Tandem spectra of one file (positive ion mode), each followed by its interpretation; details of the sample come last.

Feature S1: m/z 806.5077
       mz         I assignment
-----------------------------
 152.0069         5 C3H3N3NaO3+
 184.0735         1
 219.1746         5 C15H23O+
 241.1568         5 C15H22NaO+
 370.1740        22 C18H25N3NaO4+
 588.3412        16
 806.5091       100 C48H69N3NaO6+ (precursor)
Best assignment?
Tentatively CC(C)Cc1cc(Cn2c(=O)n(Cc3cc(CC(C)C)c(O)c(C(C)(C)C)c3)c(=O)n(Cc3cc(CC(C)C)c(O)c(C(C)(C)C)c3)c2=O)cc(C(C)(C)C)c1O or a related isomer (C48H69N3O6, [M+Na]+). Likely class: Benzene and substituted derivatives. Confidence 0.51. Retention time: 14.6 min.
Possible structures for C48H69N3O6 [M+Na]+ (probability): Irganox 3114, CC(C)(C)c1cc(Cn2c(=O)n(Cc3cc(C(C)(C)C)c(O)c(C(C)(C)C)c3)c(=O)n(Cc3cc(C(C)(C)C)c(O)c(C(C)(C)C)c3)c2=O)cc(C(C)(C)C)c1O (0.30); CC(C)Cc1cc(Cn2c(=O)n(Cc3cc(CC(C)C)c(O)c(C(C)(C)C)c3)c(=O)n(Cc3cc(CC(C)C)c(O)c(C(C)(C)C)c3)c2=O)cc(C(C)(C)C)c1O (0.03); not listed (0.67)

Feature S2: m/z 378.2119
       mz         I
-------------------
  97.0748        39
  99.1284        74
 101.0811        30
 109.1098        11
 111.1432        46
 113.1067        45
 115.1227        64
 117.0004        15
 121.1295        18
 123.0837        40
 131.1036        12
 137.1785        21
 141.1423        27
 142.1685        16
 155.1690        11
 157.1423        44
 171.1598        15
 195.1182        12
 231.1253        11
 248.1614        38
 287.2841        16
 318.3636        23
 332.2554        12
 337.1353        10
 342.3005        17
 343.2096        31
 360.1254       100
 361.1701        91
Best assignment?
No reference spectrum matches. No formula scored well. Small ions: 171.1598 C8H19N4+, 115.1227 C6H15N2+, 113.1067 C6H13N2+. Retention time: 14.8 min.

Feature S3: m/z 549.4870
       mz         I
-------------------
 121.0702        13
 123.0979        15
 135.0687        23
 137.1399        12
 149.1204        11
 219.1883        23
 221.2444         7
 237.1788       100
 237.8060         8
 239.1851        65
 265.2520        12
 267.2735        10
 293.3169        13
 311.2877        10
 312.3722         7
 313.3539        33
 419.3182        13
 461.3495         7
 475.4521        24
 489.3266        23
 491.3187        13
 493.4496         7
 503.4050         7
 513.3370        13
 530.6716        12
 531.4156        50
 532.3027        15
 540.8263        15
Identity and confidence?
The ion is C35H65O4+. This scan alone may not settle the call. Retention time: 15.0 min.

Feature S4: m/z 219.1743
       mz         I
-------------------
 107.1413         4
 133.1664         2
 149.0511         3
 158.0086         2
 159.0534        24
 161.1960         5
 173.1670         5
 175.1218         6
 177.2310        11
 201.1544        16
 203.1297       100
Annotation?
Ion formula probably C15H23O+. This scan alone may not settle the call. Much of the strong signal is not assigned to this ion. Retention time: 14.6 min.

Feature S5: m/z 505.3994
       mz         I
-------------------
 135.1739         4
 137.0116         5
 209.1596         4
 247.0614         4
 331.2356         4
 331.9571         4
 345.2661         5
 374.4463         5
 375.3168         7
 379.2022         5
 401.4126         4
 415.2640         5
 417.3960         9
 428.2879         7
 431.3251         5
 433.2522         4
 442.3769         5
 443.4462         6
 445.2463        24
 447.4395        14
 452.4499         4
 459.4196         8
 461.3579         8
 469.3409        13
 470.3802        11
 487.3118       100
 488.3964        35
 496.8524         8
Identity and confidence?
Ion formula probably C30H53N2O4+. This scan alone may not settle the call. Much of the strong signal is not assigned to this ion. Retention time: 15.5 min.

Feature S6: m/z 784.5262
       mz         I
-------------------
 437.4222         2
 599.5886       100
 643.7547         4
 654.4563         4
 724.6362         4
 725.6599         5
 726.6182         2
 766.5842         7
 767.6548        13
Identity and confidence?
Ion formula probably C48H70N3O6+. This ion alone may not settle the call. Much of the strong signal is not assigned to this ion. Retention time: 14.7 min.

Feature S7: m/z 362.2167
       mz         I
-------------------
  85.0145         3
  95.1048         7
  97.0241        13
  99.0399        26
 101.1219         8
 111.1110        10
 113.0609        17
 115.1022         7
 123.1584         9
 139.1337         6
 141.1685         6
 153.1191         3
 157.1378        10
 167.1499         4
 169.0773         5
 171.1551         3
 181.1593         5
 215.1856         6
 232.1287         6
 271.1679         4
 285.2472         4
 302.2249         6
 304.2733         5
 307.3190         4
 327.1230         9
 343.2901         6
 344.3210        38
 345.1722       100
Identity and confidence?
The ion is C17H32NO7+. This scan alone may not settle the call. Much of the strong signal is not assigned to this ion. Retention time: 15.1 min.

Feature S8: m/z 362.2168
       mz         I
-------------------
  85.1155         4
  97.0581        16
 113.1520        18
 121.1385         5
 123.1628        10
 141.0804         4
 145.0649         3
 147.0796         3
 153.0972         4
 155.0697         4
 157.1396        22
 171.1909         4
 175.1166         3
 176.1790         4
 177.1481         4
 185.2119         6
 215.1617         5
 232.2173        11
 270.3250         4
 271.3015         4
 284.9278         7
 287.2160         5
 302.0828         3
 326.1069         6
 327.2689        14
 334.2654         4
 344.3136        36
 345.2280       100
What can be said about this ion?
The ion is C17H32NO7+. This scan alone may not settle the call. Much of the strong signal is not assigned to this ion. Retention time: 14.5 min.

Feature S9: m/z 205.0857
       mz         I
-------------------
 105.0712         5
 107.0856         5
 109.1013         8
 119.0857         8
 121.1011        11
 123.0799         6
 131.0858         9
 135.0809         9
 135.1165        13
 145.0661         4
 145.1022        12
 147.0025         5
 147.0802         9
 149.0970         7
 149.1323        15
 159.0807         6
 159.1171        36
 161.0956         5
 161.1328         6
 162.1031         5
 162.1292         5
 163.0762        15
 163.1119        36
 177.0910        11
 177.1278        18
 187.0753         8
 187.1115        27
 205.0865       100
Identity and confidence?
Ion formula probably C12H13O3+. This scan alone may not settle the call. Retention time: 15.1 min.

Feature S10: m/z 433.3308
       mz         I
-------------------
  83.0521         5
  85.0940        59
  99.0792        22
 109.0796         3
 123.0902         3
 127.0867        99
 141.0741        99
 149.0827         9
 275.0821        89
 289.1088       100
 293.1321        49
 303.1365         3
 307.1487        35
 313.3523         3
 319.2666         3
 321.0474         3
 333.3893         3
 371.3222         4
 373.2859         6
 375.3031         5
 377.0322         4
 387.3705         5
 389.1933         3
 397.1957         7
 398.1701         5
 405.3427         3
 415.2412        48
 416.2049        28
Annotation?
Ion formula probably C27H45O4+. This scan alone may not settle the call. Much of the strong signal is not assigned to this ion. Retention time: 14.5 min.

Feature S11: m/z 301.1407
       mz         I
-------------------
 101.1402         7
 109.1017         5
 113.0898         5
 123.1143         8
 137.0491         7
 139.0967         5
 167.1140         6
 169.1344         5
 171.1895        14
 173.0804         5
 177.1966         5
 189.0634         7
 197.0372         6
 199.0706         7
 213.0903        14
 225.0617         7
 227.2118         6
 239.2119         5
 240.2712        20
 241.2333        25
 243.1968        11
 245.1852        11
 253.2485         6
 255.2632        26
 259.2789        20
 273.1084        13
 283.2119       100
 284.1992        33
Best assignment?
Ion formula probably C16H22NaO4+. Much of the strong signal is not assigned to this ion. Retention time: 14.5 min.

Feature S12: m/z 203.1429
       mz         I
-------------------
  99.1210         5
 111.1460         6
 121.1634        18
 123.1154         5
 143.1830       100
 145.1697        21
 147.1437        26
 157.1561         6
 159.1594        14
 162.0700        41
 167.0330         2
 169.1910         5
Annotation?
Ion formula probably C14H19O+. This scan alone may not settle the call. Much of the strong signal is not assigned to this ion. Retention time: 14.7 min.

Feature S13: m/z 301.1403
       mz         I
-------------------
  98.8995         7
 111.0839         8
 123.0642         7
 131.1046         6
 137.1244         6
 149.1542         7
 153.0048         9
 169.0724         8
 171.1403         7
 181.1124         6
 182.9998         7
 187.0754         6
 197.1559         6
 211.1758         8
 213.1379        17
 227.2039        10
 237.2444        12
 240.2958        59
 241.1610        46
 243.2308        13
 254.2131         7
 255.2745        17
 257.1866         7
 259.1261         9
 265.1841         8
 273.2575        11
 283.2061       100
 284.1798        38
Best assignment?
The ion is C16H22NaO4+. This ion alone may not settle the call. Much of the strong signal is not assigned to this ion. Retention time: 14.9 min.

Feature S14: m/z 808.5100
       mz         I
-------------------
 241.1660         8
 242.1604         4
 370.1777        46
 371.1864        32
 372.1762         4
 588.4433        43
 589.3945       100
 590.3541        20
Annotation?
The ion is C44H75NO10P+. This scan alone may not settle the call. Retention time: 14.7 min.

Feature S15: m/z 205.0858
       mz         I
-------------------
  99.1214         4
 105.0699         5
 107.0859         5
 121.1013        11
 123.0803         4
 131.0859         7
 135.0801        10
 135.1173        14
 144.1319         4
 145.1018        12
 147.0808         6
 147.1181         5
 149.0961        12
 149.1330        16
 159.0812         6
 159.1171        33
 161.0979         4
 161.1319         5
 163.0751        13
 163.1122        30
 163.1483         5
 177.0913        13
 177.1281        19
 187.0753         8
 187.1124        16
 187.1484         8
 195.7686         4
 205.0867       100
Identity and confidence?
Ion formula probably C12H13O3+. This scan alone may not settle the call. Retention time: 14.6 min.

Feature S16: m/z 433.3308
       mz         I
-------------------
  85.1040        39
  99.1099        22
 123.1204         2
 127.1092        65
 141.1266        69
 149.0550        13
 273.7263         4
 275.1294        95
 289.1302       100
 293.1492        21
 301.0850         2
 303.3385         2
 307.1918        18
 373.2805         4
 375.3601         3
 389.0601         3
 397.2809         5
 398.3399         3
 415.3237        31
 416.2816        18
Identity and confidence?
Ion formula probably C27H45O4+. Much of the strong signal is not assigned to this ion. Retention time: 15.0 min.

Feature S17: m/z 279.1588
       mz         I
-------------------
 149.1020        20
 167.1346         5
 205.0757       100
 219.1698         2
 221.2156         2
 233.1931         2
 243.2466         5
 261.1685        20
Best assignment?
The ion is C16H23O4+. This scan alone may not settle the call. Much of the strong signal is not assigned to this ion. Retention time: 15.5 min.

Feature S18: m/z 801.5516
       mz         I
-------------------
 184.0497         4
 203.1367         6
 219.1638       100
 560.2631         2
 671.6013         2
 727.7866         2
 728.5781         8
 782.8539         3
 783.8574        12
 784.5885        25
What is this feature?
Ion formula probably C48H73N4O6+. This ion alone may not settle the call. Retention time: 14.9 min.

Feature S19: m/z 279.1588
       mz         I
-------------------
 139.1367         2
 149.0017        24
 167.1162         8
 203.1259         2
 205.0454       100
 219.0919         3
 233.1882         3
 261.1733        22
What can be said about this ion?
The ion is C16H23O4+. This scan alone may not settle the call. Much of the strong signal is not assigned to this ion. Retention time: 15.0 min.

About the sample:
Organism: Homo sapiens
Acquired on: LTQ Orbitrap Velos
Study design: Human hepatocarcinoma cells (Huh7) were infected with Ebola virus or mock-treated and sampled over a 0-72 h time course for lipidomics. The design compares infected cells with time-matched mock controls.
Treatment: mock infection (no virus)
Method: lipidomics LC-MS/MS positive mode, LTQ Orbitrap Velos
Time: 24 h
Extract: chloroform/methanol lipid phase (MPLEx)
Material: hepatocarcinoma cell line cells
Study: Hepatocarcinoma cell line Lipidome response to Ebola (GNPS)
Keywords: omics, lipidomics, Ebola
MassIVE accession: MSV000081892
